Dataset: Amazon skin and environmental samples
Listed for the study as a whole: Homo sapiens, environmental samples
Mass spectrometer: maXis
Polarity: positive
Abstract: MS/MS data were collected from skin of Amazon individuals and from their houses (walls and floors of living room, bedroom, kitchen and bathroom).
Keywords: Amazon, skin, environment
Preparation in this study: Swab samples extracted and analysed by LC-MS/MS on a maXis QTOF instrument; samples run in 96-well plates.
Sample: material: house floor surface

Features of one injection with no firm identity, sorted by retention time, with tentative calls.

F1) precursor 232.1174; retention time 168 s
85.065 (10, C5H9O+ (C5H9NO4 lost)), 87.044 (26, C4H7O2+ (C6H11NO3 lost)), 88.040 (7, C3H6NO2+ (C7H12O3 lost)), 99.080 (7, C6H11O+ (C4H7NO4 lost)), 103.057 (8), 107.086 (7, C8H11+ (C2H7NO5 lost)), 112.076 (16, C6H10NO+ (C4H8O4 lost)), 115.073 (7), 125.099 (9), 130.089 (19), 134.042 (28), 139.032 (7), 149.066 (9), 149.098 (8), 152.015 (7), 160.048 (9), 161.061 (8), 167.112 (8), 172.096 (100, C8H14NO3+ (C2H4O2 lost)), 173.094 (10), 183.103 (8), 186.145 (7), 193.145 (9), 195.142 (7), 197.085 (8), 214.141 (8), 217.108 (8), 229.081 (7)
Tentative composition C10H18NO5+. (p = 0.87)

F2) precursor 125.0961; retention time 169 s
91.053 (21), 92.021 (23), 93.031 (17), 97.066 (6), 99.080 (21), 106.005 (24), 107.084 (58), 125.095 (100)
Tentative composition C8H13O+. This scan alone may not settle the call.

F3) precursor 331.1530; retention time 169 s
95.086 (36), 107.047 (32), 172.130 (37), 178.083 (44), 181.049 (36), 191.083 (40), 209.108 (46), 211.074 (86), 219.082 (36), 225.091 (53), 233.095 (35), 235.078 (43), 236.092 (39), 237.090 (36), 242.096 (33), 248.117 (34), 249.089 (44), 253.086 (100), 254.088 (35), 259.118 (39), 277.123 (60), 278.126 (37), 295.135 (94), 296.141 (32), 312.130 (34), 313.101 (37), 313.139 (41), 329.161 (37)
Tentative composition C19H23O5+.

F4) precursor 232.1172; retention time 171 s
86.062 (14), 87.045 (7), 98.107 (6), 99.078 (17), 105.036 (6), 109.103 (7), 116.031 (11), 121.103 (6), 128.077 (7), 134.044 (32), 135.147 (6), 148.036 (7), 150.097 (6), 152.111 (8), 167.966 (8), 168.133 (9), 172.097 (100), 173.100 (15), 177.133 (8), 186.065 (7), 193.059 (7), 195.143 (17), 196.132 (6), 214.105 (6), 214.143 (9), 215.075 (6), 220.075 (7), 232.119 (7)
Tentative composition C10H18NO5+. This scan alone may not settle the call.

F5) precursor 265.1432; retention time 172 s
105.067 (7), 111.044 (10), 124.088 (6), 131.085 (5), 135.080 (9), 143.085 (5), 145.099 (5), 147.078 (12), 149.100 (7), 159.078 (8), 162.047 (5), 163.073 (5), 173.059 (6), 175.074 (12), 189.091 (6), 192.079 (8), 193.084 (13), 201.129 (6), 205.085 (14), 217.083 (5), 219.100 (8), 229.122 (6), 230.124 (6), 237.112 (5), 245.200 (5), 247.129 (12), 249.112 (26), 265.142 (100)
Ion formula C15H21O4+; adduct and structure open. This scan alone may not settle the call.

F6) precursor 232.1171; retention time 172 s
88.035 (14), 95.092 (6), 97.066 (5), 97.099 (6), 99.079 (6), 115.076 (7, C6H11O2+ (C4H7NO3 lost)), 123.087 (6), 125.067 (6), 130.086 (5, C6H12NO2+ (C4H6O3 lost)), 134.043 (25), 135.046 (7), 139.081 (7), 149.096 (6), 168.143 (6), 172.097 (100, C8H14NO3+ (C2H4O2 lost)), 173.100 (22), 174.091 (5), 177.126 (5), 179.116 (7), 183.068 (6), 184.080 (8), 190.136 (6), 195.144 (8), 199.130 (5), 204.113 (6), 211.064 (7), 214.148 (7), 223.102 (6)
Likely formula C10H17NO5 ([M+H]+, ion C10H18NO5+). This scan alone may not settle the call. (p = 0.76)

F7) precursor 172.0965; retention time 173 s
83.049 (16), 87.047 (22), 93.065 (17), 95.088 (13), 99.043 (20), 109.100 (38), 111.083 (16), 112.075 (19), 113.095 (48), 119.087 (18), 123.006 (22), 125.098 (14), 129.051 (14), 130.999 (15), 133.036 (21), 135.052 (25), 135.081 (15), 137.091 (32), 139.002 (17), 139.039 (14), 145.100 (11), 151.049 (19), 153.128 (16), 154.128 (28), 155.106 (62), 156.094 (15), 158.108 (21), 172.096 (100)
Tentative composition C8H14NO3+. Much of the strong signal is not assigned to this ion.

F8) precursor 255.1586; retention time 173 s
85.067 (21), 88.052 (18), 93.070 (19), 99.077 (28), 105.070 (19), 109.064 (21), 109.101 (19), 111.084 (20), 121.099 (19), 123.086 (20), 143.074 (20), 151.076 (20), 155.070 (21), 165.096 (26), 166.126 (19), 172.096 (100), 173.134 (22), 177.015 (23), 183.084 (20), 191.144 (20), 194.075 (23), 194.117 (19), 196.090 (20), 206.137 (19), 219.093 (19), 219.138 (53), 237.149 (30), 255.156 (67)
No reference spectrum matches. No formula scored well. Neutral losses: H2O to 237.149, 2 H2O to 219.138, C6H10O4 to 109.101. Fragments with one fitting formula: 109.101 C8H13+, 105.070 C8H9+, 93.070 C7H9+.

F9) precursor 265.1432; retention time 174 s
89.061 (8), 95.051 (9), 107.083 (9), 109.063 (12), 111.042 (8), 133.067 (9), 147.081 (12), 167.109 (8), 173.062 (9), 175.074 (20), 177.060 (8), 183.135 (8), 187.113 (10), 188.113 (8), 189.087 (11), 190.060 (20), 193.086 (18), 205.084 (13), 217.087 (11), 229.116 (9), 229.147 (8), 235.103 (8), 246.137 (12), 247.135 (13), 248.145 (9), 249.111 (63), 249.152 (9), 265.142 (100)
Ion formula C15H21O4+; adduct and structure open. This scan alone may not settle the call.

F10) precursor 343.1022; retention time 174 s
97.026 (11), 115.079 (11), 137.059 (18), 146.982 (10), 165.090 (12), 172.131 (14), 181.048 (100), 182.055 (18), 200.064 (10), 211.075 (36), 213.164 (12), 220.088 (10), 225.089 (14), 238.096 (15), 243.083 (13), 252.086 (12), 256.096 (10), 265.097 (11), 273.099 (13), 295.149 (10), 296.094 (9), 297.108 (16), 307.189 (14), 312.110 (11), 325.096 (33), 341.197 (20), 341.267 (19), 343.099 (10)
Tentative composition C15H19O9+. This scan alone may not settle the call.

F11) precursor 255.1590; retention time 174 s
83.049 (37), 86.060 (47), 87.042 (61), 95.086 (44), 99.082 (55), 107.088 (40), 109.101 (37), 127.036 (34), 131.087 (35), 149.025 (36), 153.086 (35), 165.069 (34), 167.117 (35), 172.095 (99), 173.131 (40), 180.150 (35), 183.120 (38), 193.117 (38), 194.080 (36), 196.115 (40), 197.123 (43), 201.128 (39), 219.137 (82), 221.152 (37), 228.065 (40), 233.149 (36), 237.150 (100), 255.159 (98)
Tentative composition C14H23O4+.

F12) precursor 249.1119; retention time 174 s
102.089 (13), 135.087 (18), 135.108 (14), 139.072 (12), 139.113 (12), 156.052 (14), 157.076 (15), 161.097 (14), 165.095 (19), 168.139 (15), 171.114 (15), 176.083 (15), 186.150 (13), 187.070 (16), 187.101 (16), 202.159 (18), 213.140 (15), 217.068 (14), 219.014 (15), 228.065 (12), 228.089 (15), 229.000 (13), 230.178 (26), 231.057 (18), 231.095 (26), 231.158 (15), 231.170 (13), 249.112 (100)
Tentative composition C14H17O4+. This scan alone may not settle the call. Much of the strong signal is not assigned to this ion.

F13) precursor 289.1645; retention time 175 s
91.055 (10, C7H7+ (C7H18O6 lost)), 97.066 (13), 99.079 (18), 107.084 (13), 113.025 (13), 113.059 (18, C6H9O2+ (C8H16O4 lost)), 125.020 (11), 137.056 (10), 139.110 (17), 140.070 (10), 155.074 (21), 165.052 (14), 165.130 (10), 193.122 (35, C12H17O2+ (C2H8O4 lost)), 195.028 (10), 196.104 (9), 207.143 (10), 211.103 (10), 217.125 (19), 235.134 (20, C14H19O3+ (3 H2O lost)), 237.144 (10), 247.133 (10), 253.142 (53, C14H21O4+ (2 H2O lost)), 254.146 (14), 255.154 (16), 271.153 (100, C14H23O5+ (H2O lost)), 272.157 (13), 279.113 (10)
Tentative composition C14H25O6+. (p = 0.57)

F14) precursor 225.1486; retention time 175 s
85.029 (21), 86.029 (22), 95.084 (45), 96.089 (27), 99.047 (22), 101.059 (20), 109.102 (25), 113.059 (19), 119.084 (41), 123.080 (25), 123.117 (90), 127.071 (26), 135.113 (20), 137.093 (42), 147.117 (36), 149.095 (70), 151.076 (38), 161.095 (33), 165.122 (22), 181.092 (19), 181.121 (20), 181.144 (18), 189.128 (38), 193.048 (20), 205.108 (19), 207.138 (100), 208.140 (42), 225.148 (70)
Ion formula C13H21O3+; adduct and structure open.

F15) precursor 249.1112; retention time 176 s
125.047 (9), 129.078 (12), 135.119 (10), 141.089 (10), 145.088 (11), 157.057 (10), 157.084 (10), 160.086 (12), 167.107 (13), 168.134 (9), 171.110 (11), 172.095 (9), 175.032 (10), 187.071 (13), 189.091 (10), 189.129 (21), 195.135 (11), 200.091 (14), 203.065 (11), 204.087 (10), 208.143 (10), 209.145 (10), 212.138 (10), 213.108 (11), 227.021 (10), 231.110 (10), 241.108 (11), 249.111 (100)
Tentative composition C14H17O4+. This scan alone may not settle the call.

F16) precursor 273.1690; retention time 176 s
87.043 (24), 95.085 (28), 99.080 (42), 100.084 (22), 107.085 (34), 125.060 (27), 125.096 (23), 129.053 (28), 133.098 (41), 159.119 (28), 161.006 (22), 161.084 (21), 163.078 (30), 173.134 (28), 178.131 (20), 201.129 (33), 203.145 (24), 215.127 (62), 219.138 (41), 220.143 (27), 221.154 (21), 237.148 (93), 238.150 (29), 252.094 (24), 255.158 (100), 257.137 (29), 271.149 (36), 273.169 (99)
Tentative composition C14H25O5+.

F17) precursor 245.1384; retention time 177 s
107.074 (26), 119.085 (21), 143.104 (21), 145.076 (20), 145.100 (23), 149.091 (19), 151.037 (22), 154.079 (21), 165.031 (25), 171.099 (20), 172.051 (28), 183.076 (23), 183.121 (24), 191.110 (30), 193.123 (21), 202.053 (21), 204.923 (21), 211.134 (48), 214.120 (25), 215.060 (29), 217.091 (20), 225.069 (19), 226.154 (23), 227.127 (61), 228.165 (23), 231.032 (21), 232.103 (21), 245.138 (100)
Tentative composition C12H21O5+. Much of the strong signal is not assigned to this ion.

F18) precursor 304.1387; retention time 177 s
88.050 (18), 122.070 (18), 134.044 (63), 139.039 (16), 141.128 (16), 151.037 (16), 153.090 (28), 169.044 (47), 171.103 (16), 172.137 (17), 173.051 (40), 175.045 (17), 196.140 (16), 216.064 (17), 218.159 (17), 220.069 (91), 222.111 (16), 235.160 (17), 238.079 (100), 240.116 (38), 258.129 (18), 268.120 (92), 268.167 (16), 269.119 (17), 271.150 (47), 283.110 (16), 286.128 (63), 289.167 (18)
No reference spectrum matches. No formula scored well. Neutral losses: H2O to 286.128.

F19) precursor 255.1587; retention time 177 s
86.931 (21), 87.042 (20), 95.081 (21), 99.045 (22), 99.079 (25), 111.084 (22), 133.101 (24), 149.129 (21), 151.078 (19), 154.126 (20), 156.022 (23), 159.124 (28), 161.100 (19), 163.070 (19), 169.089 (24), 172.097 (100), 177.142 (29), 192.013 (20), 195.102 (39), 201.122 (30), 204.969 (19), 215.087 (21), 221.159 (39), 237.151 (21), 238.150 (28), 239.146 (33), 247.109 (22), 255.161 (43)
Tentative composition C14H23O4+. This scan alone may not settle the call. Much of the strong signal is not assigned to this ion.
